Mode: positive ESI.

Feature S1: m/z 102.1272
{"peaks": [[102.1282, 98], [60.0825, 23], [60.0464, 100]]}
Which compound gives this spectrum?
Tentative composition C6H16N+. A better scan would help confirm this. RT 5.1 min.

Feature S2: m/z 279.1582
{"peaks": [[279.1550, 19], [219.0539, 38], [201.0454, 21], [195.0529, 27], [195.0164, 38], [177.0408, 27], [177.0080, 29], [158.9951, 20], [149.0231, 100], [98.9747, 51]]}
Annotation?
The ion is C16H23O4+. May be an in-source fragment. Much of the strong signal is not assigned to this ion. RT 5.1 min.

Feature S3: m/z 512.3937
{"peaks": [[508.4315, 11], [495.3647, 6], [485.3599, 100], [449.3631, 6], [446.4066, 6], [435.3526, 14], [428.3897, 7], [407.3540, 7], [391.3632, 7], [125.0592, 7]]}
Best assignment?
Tentative composition C29H54NO6+. A better scan would help confirm this. Much of the strong signal is not assigned to this ion. RT 5.1 min.

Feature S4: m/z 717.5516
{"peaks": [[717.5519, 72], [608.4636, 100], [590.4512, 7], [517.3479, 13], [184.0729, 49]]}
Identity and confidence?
Tentative composition C39H78N2O7P+. A better scan would help confirm this. (p = 0.71). RT 5.1 min.
Fragment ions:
m/z 184.0729 C5H15NO4P+
m/z 590.4512 C32H65NO6P+
m/z 608.4636 C32H67NO7P+
m/z 717.5519 C39H78N2O7P+ precursor

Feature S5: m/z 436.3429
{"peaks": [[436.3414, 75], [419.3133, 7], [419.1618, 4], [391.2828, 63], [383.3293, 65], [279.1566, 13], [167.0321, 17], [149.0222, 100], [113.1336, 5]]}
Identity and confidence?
Tentative composition C26H46NO4+. May be an in-source fragment. (p = 0.51). RT 5.1 min.
Fragment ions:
m/z 113.1336 C8H17+
m/z 149.0222 C8H5O3+
m/z 391.2828 C24H39O4+
m/z 419.3133 C26H43O4+
m/z 436.3414 C26H46NO4+ precursor

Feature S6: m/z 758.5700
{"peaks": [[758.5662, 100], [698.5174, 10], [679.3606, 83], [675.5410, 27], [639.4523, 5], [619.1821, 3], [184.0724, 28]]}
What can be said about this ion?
Tentative composition C42H81NO8P+. RT 5.2 min.

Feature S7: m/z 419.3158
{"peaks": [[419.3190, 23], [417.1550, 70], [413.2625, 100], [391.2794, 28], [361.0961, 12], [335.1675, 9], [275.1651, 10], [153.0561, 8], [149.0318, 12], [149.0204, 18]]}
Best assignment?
The ion is C26H43O4+. A better scan would help confirm this. Much of the strong signal is not assigned to this ion. RT 5.2 min.

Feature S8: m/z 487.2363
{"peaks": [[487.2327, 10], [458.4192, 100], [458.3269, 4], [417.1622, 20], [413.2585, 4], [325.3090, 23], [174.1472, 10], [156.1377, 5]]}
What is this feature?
Tentative composition C24H41O6P2+. A better scan would help confirm this. Much of the strong signal is not assigned to this ion. RT 5.2 min.

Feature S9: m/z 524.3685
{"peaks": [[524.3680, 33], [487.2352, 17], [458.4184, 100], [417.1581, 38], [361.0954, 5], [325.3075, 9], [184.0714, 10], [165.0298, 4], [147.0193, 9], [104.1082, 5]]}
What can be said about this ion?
The ion is C26H55NO7P+. A better scan would help confirm this. Much of the strong signal is not assigned to this ion. RT 5.2 min.

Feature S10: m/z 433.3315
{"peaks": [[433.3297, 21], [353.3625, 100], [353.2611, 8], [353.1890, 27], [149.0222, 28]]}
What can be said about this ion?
The ion is C27H45O4+. A better scan would help confirm this. Much of the strong signal is not assigned to this ion. RT 5.2 min.

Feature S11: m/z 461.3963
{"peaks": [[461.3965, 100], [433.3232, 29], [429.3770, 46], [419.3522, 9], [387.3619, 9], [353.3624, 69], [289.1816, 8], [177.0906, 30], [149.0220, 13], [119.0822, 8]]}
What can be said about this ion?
Tentative composition C30H53O3+. A better scan would help confirm this. RT 5.2 min.

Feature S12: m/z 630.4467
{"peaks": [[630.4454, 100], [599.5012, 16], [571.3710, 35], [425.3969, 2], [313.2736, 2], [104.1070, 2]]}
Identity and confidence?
Likely formula C32H66NO7P ([M+Na]+, ion C32H66NNaO7P+). Likely class: Glycerophospholipids. (p = 0.78). RT 5.2 min.
Fragment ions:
m/z 104.1070 C5H14NO+
m/z 313.2736 C19H37O3+
m/z 425.3969 C27H53O3+
m/z 571.3710 C29H57NaO7P+
m/z 630.4454 C32H66NNaO7P+ precursor

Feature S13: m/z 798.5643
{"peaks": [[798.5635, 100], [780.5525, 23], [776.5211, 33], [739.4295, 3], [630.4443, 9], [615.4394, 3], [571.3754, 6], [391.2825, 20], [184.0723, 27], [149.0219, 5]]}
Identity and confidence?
The ion is C44H81NO9P+. Likely class: Glycerophospholipids. (p = 0.94). RT 5.2 min.
Fragment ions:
m/z 184.0723 C5H15NO4P+
m/z 391.2825 C24H39O4+
m/z 571.3754 C31H56O7P+
m/z 615.4394 C34H64O7P+
m/z 630.4443 C34H65NO7P+
m/z 780.5525 C44H79NO8P+
m/z 798.5635 C44H81NO9P+ precursor

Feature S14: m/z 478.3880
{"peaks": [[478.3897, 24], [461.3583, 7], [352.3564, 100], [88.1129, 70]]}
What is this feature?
Tentative composition C29H52NO4+. A better scan would help confirm this. (p = 0.84). RT 5.3 min.
Fragment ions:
m/z 88.1129 C5H14N+
m/z 352.3564 C23H46NO+
m/z 478.3897 C29H52NO4+ precursor

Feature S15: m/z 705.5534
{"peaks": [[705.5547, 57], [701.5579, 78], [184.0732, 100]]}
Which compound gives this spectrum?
Likely formula C38H77N2O7P ([M+H]+, ion C38H78N2O7P+). (p = 0.80). RT 5.3 min.
Fragment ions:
m/z 184.0732 C5H15NO4P+
m/z 705.5547 C38H78N2O7P+ precursor

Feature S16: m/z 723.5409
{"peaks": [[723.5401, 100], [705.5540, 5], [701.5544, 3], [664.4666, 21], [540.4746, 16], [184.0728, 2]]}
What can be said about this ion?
Likely formula C39H77N2O6P ([M+Na]+, ion C39H77N2NaO6P+). Likely class: Sphingolipids. (p = 0.82). RT 5.3 min.
Fragment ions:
m/z 664.4666 C36H68NNaO6P+
m/z 723.5401 C39H77N2NaO6P+ precursor

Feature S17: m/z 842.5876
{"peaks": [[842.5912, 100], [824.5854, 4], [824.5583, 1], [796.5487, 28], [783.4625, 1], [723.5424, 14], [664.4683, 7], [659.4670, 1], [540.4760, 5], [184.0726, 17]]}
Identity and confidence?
Tentative composition C46H85NO10P+. A better scan would help confirm this. (p = 0.68). RT 5.3 min.
Fragment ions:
m/z 184.0726 C5H15NO4P+
m/z 540.4760 C36H62NO2+
m/z 659.4670 C36H68O8P+
m/z 664.4683 C38H67NO6P+
m/z 796.5487 C44H79NO9P+
m/z 824.5854 C46H83NO9P+
m/z 842.5912 C46H85NO10P+ precursor

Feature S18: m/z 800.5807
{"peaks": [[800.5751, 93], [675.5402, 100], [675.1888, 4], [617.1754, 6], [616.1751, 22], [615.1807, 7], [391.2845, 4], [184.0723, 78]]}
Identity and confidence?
Tentative composition C44H83NO9P+. RT 5.3 min.

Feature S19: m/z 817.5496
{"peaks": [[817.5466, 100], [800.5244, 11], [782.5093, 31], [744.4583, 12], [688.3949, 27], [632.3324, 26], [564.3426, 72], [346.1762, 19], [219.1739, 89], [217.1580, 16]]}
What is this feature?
Likely formula C48H69N3O7 ([M+NH4]+, ion C48H73N4O7+). Likely class: Benzene and substituted derivatives. (p = 0.74). RT 5.3 min.
Fragment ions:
m/z 217.1580 C15H21O+
m/z 219.1739 C15H23O+
m/z 346.1762 C18H24N3O4+
m/z 564.3426 C33H46N3O5+
m/z 632.3324 C36H46N3O7+
m/z 688.3949 C40H54N3O7+
m/z 744.4583 C44H62N3O7+
m/z 782.5093 C48H68N3O6+
m/z 800.5244 C48H70N3O7+
m/z 817.5466 C48H73N4O7+ precursor
Candidates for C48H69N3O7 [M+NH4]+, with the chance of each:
CC(C)(C)c1cc(Cn2c(=O)n(Cc3cc(C(C)(C)C)c(O)c(C(C)(C)C)c3)c(=O)n(C(O)c3cc(C(C)(C)C)c(O)c(C(C)(C)C)c3)c2=O)cc(C(C)(C)C)c1O (in silico): 12%
CC(C)(C)c1cc(Cn2c(=O)n(Cc3cc(C(C)(C)C)c(O)c(C(C)(C)C)c3)c(=O)n(Cc3cc(C(C)(C)C)c(O)c(C(C)(C)CO)c3)c2=O)cc(C(C)(C)C)c1O (in silico): 4%
other: 84%

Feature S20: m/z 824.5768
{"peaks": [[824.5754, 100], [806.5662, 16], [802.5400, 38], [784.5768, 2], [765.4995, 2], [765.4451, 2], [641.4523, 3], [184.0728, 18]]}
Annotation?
Tentative composition C46H83NO9P+. A better scan would help confirm this. RT 5.4 min.

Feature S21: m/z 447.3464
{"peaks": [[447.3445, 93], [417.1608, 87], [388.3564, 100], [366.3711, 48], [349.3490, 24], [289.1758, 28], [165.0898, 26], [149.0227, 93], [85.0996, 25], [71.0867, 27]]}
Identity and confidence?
Likely formula C28H46O4 ([M+H]+, ion C28H47O4+). Much of the strong signal is not assigned to this ion. RT 5.4 min.

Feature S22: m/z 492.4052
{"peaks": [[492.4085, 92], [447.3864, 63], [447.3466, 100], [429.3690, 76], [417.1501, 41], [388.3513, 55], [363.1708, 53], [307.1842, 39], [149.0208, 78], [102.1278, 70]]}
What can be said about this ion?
Tentative composition C30H54NO4+. RT 5.4 min.

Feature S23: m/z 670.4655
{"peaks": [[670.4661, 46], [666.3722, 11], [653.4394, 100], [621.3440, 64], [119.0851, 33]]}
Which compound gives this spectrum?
Tentative composition C40H64NO7+. A better scan would help confirm this. (p = 0.76). RT 5.4 min.
Fragment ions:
m/z 119.0851 C9H11+
m/z 653.4394 C40H61O7+
m/z 670.4661 C40H64NO7+ precursor
Candidates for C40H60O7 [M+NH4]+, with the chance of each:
CCCCCCCCCCCCCCCCCC(=O)OCC(O)C1OC(c2ccc(C)cc2)OC2COC(c3ccc(C)cc3)OC21: 27%
other: 73%

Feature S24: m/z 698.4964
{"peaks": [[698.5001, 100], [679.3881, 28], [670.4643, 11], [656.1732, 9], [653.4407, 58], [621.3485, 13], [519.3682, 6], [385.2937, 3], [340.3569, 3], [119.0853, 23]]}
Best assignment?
Neutral losses: C2H4 to 670.4643. Low-mass fragments fit 119.0853 C9H11+. No confident formula. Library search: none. RT 5.5 min.

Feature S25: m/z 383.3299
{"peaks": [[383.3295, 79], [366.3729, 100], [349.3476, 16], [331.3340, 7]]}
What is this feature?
Tentative composition C27H43O+. May be an in-source fragment. Much of the strong signal is not assigned to this ion. RT 5.5 min.

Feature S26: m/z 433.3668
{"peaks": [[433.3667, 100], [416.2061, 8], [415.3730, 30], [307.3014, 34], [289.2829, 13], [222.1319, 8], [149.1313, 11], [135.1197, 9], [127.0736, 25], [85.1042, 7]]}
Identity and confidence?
No confident formula. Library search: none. RT 5.5 min.

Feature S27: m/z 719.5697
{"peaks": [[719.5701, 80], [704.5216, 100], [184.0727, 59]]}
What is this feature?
Tentative composition C39H80N2O7P+. RT 5.5 min.

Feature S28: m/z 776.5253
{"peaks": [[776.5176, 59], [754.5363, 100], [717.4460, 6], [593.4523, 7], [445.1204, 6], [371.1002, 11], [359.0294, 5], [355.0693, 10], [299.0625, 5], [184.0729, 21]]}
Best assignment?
Tentative composition C44H75NO8P+. A better scan would help confirm this. RT 5.5 min.

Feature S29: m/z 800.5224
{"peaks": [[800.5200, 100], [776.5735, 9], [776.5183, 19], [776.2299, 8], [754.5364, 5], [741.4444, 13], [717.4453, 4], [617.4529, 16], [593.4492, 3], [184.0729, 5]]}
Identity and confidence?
Tentative composition C44H76NNaO8P+. RT 5.5 min.

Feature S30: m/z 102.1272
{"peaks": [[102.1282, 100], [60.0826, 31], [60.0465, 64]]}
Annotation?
Tentative composition C6H16N+. RT 5.6 min.

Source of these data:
Source: Mus musculus
Treatment: maternal control diet plus BPA
Time: 10 months
Material: plasma
Dataset: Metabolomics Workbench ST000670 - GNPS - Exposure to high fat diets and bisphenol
